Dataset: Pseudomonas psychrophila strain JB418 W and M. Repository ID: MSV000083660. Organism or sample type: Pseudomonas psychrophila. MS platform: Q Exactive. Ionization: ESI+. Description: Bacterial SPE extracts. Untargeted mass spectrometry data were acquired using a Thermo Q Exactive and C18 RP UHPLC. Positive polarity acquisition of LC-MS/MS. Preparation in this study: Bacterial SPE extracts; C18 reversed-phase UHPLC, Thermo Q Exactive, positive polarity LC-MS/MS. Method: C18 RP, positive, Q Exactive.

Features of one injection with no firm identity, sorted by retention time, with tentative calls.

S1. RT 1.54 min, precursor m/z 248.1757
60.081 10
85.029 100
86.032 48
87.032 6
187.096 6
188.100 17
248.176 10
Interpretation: By mass alone: 60.081 C3H10N+. Formula: undetermined. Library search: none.

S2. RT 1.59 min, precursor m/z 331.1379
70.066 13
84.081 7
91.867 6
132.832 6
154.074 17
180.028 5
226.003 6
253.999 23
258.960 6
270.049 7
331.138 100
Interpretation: Best ion formula, uncertain: C14H20N4NaO4+. This ion alone may not settle the call.

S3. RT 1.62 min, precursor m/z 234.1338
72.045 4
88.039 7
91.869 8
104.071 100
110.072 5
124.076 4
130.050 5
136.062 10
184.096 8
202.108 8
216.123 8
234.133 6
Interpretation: Tentatively Methyl pantothenate, COC(=O)CCNC(=O)C(O)C(C)(C)CO (C10H19NO5, [M+H]+). Class: Carboxylic acids and derivatives. (p = 0.60).
Peak assignments: 72.045 = C3H6NO+ (loss of C7H14O4) | 88.039 = C3H6NO2+ (loss of C7H14O3) | 104.071 = C4H10NO2+ (loss of C6H10O3) | 124.076 = C7H10NO+ (loss of C3H10O4) | 130.050 = C5H8NO3+ (loss of C5H12O2) | 184.096 = C9H14NO3+ (loss of CH6O2) | 202.108 = C9H16NO4+ (loss of CH4O) | 216.123 = C10H18NO4+ (loss of H2O) | 234.133 = C10H20NO5+ (precursor)
Candidates for C10H19NO5 [M+H]+, with the chance of each: Methyl pantothenate, COC(=O)CCNC(=O)C(O)C(C)(C)CO: 0.60 | not listed: 0.40

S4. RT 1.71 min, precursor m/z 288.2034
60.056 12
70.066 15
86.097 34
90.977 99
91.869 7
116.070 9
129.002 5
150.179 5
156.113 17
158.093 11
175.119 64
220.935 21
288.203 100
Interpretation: The ion is C12H26N5O3+. Class: Carboxylic acids and derivatives. (p = 1.00).
Peak assignments: 70.066 = C4H8N+ | 86.097 = C5H12N+ | 116.070 = C5H10NO2+ (loss of C7H16N4O) | 156.113 = C7H14N3O+ (loss of C5H12N2O2) | 158.093 = C6H12N3O2+ (loss of C6H14N2O) | 175.119 = C6H15N4O2+ (loss of C6H11NO) | 288.203 = C12H26N5O3+ (precursor)

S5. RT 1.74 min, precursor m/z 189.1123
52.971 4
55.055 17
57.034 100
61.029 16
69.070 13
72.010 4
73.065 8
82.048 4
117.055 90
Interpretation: C9H17O4+; most likely C9H16O4 as [M+H]+. No structure assigned. (p = 0.85).
Peak assignments: 55.055 = C4H7+ (loss of C5H10O4) | 57.034 = C3H5O+ (loss of C6H12O3) | 61.029 = C2H5O2+ (loss of C7H12O2) | 69.070 = C5H9+ (loss of C4H8O4) | 73.065 = C4H9O+ (loss of C5H8O3) | 117.055 = C5H9O3+ (loss of C4H8O)
Candidates for C9H16O4 [M+H]+, with the chance of each: (2-ethyl-2-methyl-1,3-dioxolan-4-yl)methyl acetate, CCC1(C)OCC(COC(C)=O)O1: 0.15 | (5,6-dimethyl-1,4-dioxan-2-yl)methyl acetate, CC(=O)OCC1COC(C)C(C)O1: 0.03 | not listed: 0.82

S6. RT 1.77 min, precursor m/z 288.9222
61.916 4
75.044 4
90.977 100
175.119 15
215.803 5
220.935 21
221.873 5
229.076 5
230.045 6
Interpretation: Likely inorganic or metal-containing ion. (p = 0.65)

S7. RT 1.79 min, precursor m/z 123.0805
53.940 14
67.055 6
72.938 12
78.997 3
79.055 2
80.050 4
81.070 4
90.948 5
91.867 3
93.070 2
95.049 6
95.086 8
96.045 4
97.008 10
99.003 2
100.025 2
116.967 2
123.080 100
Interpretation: Best ion formula, uncertain: C8H11O+.

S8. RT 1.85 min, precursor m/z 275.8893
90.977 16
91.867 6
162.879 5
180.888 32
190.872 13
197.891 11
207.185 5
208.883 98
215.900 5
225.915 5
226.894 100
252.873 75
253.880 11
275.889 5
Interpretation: Likely inorganic or metal-containing ion. (p = 0.80)

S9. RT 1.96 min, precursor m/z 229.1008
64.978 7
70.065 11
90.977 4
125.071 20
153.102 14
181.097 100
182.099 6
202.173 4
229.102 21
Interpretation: [M+H]+ of C10H16N2O2S; a weak lead is cyclo(methionylpropyl), CSCCC1NC(=O)C2CCCN2C1=O or something close to it. (p = 0.59).
Peak assignments: 70.065 = C4H8N+ (loss of C6H9NO2S) | 125.071 = C6H9N2O+ (loss of C4H8OS) | 153.102 = C8H13N2O+ (loss of C2H4OS) | 181.097 = C9H13N2O2+ (loss of CH4S) | 229.102 = C10H17N2O2S+ (precursor)
Candidates for C10H16N2O2S [M+H]+, with the chance of each: cyclo(methionylpropyl), CSCCC1NC(=O)C2CCCN2C1=O: 0.59 | not listed: 0.41

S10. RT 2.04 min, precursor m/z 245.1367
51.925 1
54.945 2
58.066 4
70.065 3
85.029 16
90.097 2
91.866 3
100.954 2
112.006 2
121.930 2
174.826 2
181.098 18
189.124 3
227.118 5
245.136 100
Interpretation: By mass alone: 85.029 C4H5O2+, 70.065 C4H8N+, 58.066 C3H8N+. Formula: undetermined. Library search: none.

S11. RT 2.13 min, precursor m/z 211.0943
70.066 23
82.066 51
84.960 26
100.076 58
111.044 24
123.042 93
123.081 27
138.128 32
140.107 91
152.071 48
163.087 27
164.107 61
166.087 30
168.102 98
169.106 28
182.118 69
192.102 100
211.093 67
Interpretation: By mass alone: 166.087 C9H12NO2+, 152.071 C8H10NO2+, 100.076 C5H10NO+, 82.066 C5H8N+, 70.066 C4H8N+. Formula: undetermined. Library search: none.

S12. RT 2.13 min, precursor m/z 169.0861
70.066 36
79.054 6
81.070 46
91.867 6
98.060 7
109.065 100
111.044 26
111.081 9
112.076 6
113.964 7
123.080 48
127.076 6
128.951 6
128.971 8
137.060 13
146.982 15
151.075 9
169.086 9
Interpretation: Precursor loses CH4O to 137.060, CH2O2 to 123.080, C2H4O2 to 109.065. By mass alone: 137.060 C8H9O2+, 127.076 C7H11O2+, 123.080 C8H11O+, 112.076 C6H10NO+, 111.081 C7H11O+, 111.044 C6H7O2+, 109.065 C7H9O+, 98.060 C5H8NO+, 81.070 C6H9+, 79.054 C6H7+. Formula: undetermined. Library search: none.

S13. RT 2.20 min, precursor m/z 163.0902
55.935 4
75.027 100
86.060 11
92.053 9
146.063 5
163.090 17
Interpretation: Tentatively 3-amino-N-(2-methylsulfanylethyl)propanamide, CSCCNC(=O)CCN (C6H14N2OS, [M+H]+). Class: Carboxylic acids and derivatives. (p = 0.64).
Peak assignments: 75.027 = C3H7S+ (loss of C3H8N2O) | 86.060 = C4H8NO+ (loss of C2H7NS) | 92.053 = C3H10NS+ (loss of C3H5NO) | 146.063 = C6H12NOS+ (loss of NH3) | 163.090 = C6H15N2OS+ (precursor)
Candidates for C6H14N2OS [M+H]+, with the chance of each: 3-amino-N-(2-methylsulfanylethyl)propanamide, CSCCNC(=O)CCN: 0.64 | not listed: 0.36

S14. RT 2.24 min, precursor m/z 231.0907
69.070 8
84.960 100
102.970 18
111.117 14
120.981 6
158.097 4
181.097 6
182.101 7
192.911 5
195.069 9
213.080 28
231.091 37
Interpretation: Reads as calcium adduct ion (CaC9H19O4+). (p = 0.54)

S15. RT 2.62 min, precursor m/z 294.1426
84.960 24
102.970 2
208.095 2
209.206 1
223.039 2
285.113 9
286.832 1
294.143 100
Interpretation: Best ion formula, uncertain: C12H21N3NaO4+. This scan alone may not settle the call.

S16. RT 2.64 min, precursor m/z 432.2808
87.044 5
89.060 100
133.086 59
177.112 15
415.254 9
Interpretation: Likely Nonaethylene glycol, OCCOCCOCCOCCOCCOCCOCCOCCOCCO (C18H38O10, [M+NH4]+). Class: Organooxygen compounds. (p = 0.88).
Peak assignments: 87.044 = C4H7O2+ | 89.060 = C4H9O2+ (*CCOCCO) | 133.086 = C6H13O3+ (*CCOCCOCCO) | 177.112 = C8H17O4+ (*CCOCCOCCOCCO) | 415.254 = C18H39O10+ (loss of NH3)
Candidates for C18H38O10 [M+NH4]+, with the chance of each: Nonaethylene glycol, OCCOCCOCCOCCOCCOCCOCCOCCOCCO: 0.88 | not listed: 0.12

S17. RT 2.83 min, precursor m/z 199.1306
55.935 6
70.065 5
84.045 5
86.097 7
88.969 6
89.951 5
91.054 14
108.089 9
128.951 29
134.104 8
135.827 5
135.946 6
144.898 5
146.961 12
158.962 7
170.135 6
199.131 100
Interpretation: Formula: undetermined. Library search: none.

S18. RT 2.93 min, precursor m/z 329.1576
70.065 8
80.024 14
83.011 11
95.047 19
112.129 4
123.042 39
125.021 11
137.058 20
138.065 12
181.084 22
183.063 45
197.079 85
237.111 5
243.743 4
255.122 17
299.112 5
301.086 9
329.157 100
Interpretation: C14H26NaO7+; most likely C14H26O7 as [M+Na]+. No structure assigned. (p = 0.79).
Peak assignments: 83.011 = C2H4NaO2+ | 95.047 = C4H8NaO+ | 123.042 = C5H8NaO2+ | 125.021 = C4H6NaO3+ | 137.058 = C6H10NaO2+ (loss of C8H16O5) | 181.084 = C8H14NaO3+ (loss of C6H12O4) | 183.063 = C7H12NaO4+ (loss of C7H14O3) | 197.079 = C8H14NaO4+ (loss of C6H12O3) | 329.157 = C14H26NaO7+ (precursor)

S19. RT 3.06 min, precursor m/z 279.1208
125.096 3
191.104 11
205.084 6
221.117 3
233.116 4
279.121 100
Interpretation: Best ion formula, uncertain: C13H20NaO5+. This ion alone may not settle the call. (p = 0.82).
Peak assignments: 125.096 = C8H13O+ (loss of C5H7NaO4) | 191.104 = C10H16NaO2+ (loss of C3H4O3) | 205.084 = C10H14NaO3+ (loss of C3H6O2) | 221.117 = C13H17O3+ (loss of H3NaO2) | 233.116 = C12H18NaO3+ (loss of CH2O2) | 279.121 = C13H20NaO5+ (precursor)

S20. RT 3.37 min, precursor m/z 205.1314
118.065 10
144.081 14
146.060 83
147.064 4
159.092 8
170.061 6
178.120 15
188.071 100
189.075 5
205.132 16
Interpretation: Best ion formula, uncertain: C10H18N2NaO+. This scan alone may not settle the call. Much of the strong signal is not assigned to this ion.

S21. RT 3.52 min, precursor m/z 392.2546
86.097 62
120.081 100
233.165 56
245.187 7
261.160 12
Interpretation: [M+H]+ of C21H33N3O4; a weak lead is Phe-Leu-Leu, CC(C)CC(NC(=O)C(CC(C)C)NC(=O)C(N)Cc1ccccc1)C(=O)O or something close to it. Class: Polypeptides. (p = 0.53).
Peak assignments: 86.097 = C5H12N+ | 120.081 = C8H10N+ | 233.165 = C14H21N2O+ (loss of C7H13NO3) | 245.187 = C12H25N2O3+ (loss of C9H9NO) | 261.160 = C15H21N2O2+ (loss of C6H13NO2)
Candidates for C21H33N3O4 [M+H]+, with the chance of each: Phe-Leu-Leu, CC(C)CC(NC(=O)C(CC(C)C)NC(=O)C(N)Cc1ccccc1)C(=O)O: 0.34 | Phe-Leu-Ile, CCC(C)C(NC(=O)C(CC(C)C)NC(=O)C(N)Cc1ccccc1)C(=O)O: 0.14 | Phe-Ile-Leu, CCC(C)C(NC(=O)C(N)Cc1ccccc1)C(=O)NC(CC(C)C)C(=O)O: 0.08 | Phe-Ile-Ile, CCC(C)C(NC(=O)C(NC(=O)C(N)Cc1ccccc1)C(C)CC)C(=O)O: 0.05 | not listed: 0.39

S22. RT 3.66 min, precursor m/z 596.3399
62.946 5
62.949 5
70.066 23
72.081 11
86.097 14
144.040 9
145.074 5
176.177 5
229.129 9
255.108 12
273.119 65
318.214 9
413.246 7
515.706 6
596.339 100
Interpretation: By mass alone: 86.097 C5H12N+, 72.081 C4H10N+, 70.066 C4H8N+. Formula: undetermined. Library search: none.

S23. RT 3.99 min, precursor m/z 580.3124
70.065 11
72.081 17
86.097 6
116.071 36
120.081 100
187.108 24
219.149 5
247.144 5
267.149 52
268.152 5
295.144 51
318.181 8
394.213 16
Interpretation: [M+H]+ of C31H41N5O6; probably CC(NC(=O)C(NC(=O)C(Cc1ccccc1)NC(=O)C(N)Cc1ccccc1)C(C)C)C(=O)N1CCCC1C(=O)O or a near isomer. Class: Polypeptides. (p = 0.75).
Peak assignments: 70.065 = C4H8N+ | 72.081 = C4H10N+ | 86.097 = C5H12N+ | 116.071 = C5H10NO2+ | 120.081 = C8H10N+ | 187.108 = C8H15N2O3+ | 219.149 = C13H19N2O+ | 247.144 = C14H19N2O2+ | 267.149 = C17H19N2O+ | 295.144 = C18H19N2O2+ | 318.181 = C17H24N3O3+ | 394.213 = C23H28N3O3+ (loss of C8H14N2O3)
Candidates for C31H41N5O6 [M+H]+, with the chance of each: CC(NC(=O)C(NC(=O)C(Cc1ccccc1)NC(=O)C(N)Cc1ccccc1)C(C)C)C(=O)N1CCCC1C(=O)O: 0.75 | not listed: 0.25

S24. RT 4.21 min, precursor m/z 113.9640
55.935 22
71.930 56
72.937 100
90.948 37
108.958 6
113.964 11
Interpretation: Likely inorganic or metal-containing ion. (p = 0.80)

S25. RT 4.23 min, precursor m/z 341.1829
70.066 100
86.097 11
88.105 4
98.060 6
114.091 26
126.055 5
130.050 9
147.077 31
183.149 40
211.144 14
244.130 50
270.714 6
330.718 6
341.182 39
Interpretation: [M+H]+ of C15H24N4O5; probably Pro-Pro-Gln, NC(=O)CCC(NC(=O)C1CCCN1C(=O)C1CCCN1)C(=O)O or a near isomer. Class: Polypeptides. (p = 0.71).
Peak assignments: 70.066 = C4H8N+ | 86.097 = C5H12N+ | 98.060 = C5H8NO+ | 114.091 = C6H12NO+ | 126.055 = C6H8NO2+ | 130.050 = C5H8NO3+ | 147.077 = C5H11N2O3+ (loss of C10H14N2O2) | 183.149 = C10H19N2O+ (loss of C5H6N2O4) | 211.144 = C11H19N2O2+ (loss of C4H6N2O3) | 244.130 = C10H18N3O4+ (loss of C5H7NO) | 341.182 = C15H25N4O5+ (precursor)
Candidates for C15H24N4O5 [M+H]+, with the chance of each: Pro-Pro-Gln, NC(=O)CCC(NC(=O)C1CCCN1C(=O)C1CCCN1)C(=O)O: 0.71 | not listed: 0.29
